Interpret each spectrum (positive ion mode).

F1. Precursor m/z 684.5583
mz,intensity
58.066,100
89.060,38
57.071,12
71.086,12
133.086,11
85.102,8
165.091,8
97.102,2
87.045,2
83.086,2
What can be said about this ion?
By mass alone: 133.086 C6H13O3+, 89.060 C4H9O2+. Often a marker: 89.060 (polyethylene glycol unit); isomers are possible. Elutes at 9.4 min.

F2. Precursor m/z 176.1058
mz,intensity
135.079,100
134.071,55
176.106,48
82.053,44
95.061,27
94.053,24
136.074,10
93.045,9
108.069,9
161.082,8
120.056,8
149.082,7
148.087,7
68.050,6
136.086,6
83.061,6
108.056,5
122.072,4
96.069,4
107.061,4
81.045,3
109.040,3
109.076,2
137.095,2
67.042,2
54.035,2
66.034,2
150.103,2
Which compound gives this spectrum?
By mass alone: 161.082 C8H9N4+, 149.082 C7H9N4+, 148.087 C8H10N3+, 134.071 C7H8N3+, 120.056 C6H6N3+, 68.050 C4H6N+. Elutes at 9.4 min.

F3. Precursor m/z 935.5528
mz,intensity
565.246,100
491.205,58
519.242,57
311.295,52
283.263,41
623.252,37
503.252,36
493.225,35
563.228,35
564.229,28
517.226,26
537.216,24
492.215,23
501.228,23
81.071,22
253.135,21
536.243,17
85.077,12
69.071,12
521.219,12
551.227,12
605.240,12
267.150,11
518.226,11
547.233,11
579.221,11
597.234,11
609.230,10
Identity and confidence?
By mass alone: 81.071 C6H9+. Elutes at 9.4 min.

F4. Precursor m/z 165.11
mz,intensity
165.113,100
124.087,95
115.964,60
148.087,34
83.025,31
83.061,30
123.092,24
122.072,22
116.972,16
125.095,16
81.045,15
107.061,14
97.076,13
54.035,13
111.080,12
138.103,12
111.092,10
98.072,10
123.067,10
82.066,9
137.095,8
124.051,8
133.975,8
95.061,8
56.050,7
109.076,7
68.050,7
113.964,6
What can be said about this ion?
By mass alone: 111.092 C6H11N2+, 98.072 C4H8N3+, 97.076 C5H9N2+, 83.061 C4H7N2+, 82.066 C5H8N+, 68.050 C4H6N+. Elutes at 9.4 min.

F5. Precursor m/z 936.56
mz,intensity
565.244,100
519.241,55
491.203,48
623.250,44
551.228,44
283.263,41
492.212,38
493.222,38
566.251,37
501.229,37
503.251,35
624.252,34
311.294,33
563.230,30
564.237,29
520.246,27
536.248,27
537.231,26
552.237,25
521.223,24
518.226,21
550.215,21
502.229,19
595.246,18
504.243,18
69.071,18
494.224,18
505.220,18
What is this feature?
Ion formula probably C55H75N4O9+. The selected precursor is its M+1 isotope peak. (p = 0.53). Elutes at 9.4 min.

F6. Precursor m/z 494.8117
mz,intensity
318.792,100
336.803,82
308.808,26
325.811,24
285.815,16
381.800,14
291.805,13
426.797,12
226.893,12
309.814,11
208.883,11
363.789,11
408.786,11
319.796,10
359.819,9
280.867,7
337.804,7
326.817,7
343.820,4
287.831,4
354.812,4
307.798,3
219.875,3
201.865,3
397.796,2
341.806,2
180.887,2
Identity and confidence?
Likely inorganic or metal-containing ion. (p = 0.80). Elutes at 9.5 min.

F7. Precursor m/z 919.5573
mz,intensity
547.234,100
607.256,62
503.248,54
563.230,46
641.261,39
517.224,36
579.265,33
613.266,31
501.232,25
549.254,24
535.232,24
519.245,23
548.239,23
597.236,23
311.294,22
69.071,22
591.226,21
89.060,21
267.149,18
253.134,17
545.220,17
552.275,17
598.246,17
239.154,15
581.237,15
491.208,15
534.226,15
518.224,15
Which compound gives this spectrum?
By mass alone: 89.060 C4H9O2+. Often a marker: 89.060 (polyethylene glycol unit); isomers are possible. Elutes at 9.4 min.

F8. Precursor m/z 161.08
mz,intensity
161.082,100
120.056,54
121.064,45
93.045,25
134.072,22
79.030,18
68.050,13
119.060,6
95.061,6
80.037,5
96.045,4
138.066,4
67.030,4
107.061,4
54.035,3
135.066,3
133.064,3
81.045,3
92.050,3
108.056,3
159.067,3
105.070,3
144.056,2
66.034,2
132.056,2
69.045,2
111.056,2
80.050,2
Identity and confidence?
By mass alone: 107.061 C6H7N2+, 96.045 C5H6NO+, 95.061 C5H7N2+, 93.045 C5H5N2+, 92.050 C6H6N+, 81.045 C4H5N2+, 79.030 C4H3N2+, 68.050 C4H6N+, 67.030 C3H3N2+. Elutes at 9.4 min.

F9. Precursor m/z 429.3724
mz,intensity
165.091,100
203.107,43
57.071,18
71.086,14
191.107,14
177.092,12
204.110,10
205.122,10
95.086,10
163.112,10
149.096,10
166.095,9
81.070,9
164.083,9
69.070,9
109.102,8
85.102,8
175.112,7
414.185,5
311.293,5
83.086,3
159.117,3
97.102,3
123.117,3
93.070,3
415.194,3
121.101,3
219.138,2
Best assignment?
By mass alone: 163.112 C11H15O+, 149.096 C10H13O+, 109.102 C8H13+, 95.086 C7H11+, 85.102 C6H13+, 81.070 C6H9+, 69.070 C5H9+. Elutes at 9.4 min.

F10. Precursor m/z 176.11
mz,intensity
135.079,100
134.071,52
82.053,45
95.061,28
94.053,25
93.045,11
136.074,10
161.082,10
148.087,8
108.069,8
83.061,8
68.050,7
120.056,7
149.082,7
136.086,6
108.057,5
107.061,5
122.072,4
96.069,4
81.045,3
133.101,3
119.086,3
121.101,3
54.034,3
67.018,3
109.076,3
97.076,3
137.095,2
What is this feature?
Unknown. Elutes at 9.4 min.

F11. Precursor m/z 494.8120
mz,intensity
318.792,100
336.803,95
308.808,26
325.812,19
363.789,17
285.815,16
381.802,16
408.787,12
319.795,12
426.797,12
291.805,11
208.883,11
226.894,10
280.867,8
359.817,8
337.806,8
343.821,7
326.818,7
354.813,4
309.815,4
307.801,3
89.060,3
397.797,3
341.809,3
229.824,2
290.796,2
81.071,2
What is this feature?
Likely inorganic or metal-containing ion. (p = 0.80). Elutes at 9.4 min.

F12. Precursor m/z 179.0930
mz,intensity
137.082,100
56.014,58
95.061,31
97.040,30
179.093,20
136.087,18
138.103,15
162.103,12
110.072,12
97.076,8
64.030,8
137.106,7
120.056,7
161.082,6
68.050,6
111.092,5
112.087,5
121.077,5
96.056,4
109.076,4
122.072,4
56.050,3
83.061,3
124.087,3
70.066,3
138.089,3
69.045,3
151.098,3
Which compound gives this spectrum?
By mass alone: 161.082 C8H9N4+, 137.082 C6H9N4+, 136.087 C7H10N3+, 120.056 C6H6N3+, 112.087 C5H10N3+, 111.092 C6H11N2+, 110.072 C5H8N3+, 97.076 C5H9N2+, 97.040 C4H5N2O+, 95.061 C5H7N2+, 68.050 C4H6N+. Elutes at 9.4 min.

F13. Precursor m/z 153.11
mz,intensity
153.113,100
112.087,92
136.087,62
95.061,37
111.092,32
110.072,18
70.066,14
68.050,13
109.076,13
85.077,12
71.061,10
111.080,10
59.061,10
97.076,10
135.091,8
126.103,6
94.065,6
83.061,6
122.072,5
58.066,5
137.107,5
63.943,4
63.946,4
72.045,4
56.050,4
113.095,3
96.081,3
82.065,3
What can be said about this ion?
By mass alone: 85.077 C4H9N2+, 71.061 C3H7N2+, 70.066 C4H8N+, 58.066 C3H8N+. Elutes at 9.5 min.

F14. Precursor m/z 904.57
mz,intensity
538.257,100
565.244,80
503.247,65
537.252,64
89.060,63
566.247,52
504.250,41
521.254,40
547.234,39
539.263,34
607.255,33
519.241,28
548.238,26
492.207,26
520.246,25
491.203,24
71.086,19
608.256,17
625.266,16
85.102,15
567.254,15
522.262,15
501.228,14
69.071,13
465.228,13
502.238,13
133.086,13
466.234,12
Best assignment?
Tentatively C=Cc1c(C)c2cc3nc(c4c5nc(cc6[nH]c(cc1[nH]2)c(C)c6CC)C(C)=C5C(=O)OC4(O)C(=O)OC)C(CCC(=O)OCC=C(C)CCCC(C)CCCC(C)CCCC(C)C)C3C or a related isomer (C55H74N4O7, [M+H]+). Class: Tetrapyrroles and derivatives. The selected precursor is its M+1 isotope peak. (p = 0.50). Elutes at 9.4 min.

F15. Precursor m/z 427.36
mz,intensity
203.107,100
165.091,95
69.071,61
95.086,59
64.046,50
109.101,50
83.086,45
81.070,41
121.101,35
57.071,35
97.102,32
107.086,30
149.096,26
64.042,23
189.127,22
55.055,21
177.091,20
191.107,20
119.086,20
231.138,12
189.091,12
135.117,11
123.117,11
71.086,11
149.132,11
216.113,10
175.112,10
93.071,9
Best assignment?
By mass alone: 149.132 C11H17+, 149.096 C10H13O+, 123.117 C9H15+, 119.086 C9H11+, 109.101 C8H13+, 107.086 C8H11+, 97.102 C7H13+, 95.086 C7H11+, 93.071 C7H9+, 83.086 C6H11+, 81.070 C6H9+, 71.086 C5H11+, 69.071 C5H9+, 57.071 C4H9+, 55.055 C4H7+. Elutes at 9.4 min.

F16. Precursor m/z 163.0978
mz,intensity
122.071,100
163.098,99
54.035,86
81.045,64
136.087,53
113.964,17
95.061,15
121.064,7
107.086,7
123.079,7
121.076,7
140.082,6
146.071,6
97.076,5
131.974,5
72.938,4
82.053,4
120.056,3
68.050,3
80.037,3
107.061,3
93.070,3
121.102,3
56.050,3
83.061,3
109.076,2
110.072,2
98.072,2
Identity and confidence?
By mass alone: 146.071 C8H8N3+, 136.087 C7H10N3+, 122.071 C6H8N3+, 121.076 C7H9N2+, 107.086 C8H11+, 97.076 C5H9N2+, 95.061 C5H7N2+, 81.045 C4H5N2+. Elutes at 9.5 min.

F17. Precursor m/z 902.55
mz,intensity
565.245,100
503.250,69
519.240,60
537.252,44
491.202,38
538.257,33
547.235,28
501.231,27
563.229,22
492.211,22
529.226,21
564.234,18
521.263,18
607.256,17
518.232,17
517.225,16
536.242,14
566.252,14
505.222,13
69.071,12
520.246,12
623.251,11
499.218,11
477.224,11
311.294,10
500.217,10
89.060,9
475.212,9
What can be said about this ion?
Ion formula probably C55H73N4O7+. The selected precursor is its M+1 isotope peak. (p = 0.68). Elutes at 9.4 min.

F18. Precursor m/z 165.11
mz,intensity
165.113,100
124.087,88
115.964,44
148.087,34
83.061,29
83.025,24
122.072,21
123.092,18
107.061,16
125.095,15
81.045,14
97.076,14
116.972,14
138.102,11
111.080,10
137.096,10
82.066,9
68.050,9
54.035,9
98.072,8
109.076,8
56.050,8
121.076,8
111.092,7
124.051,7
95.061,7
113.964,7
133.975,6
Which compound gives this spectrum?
By mass alone: 111.092 C6H11N2+, 98.072 C4H8N3+, 97.076 C5H9N2+, 83.061 C4H7N2+, 82.066 C5H8N+, 68.050 C4H6N+. Elutes at 9.5 min.

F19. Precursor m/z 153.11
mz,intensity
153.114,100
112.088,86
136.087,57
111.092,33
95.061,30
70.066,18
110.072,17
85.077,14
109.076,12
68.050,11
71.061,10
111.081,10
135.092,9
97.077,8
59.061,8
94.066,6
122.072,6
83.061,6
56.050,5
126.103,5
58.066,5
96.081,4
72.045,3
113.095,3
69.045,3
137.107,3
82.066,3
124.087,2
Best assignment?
By mass alone: 85.077 C4H9N2+, 70.066 C4H8N+. Often a marker: 70.066 (proline immonium); isomers are possible. Elutes at 9.4 min.

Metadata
Organism or sample type: Euphorbiaceae
MS platform: Q-Exactive Plus
Preparation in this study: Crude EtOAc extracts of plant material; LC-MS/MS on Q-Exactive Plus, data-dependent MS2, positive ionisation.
Extract: ethyl acetate
Method: Q-Exactive Plus, ddMS2, positive mode
Setting: New Caledonia
Material: plant crude extract
Title: New Caledonian Euphorbiaceae part2
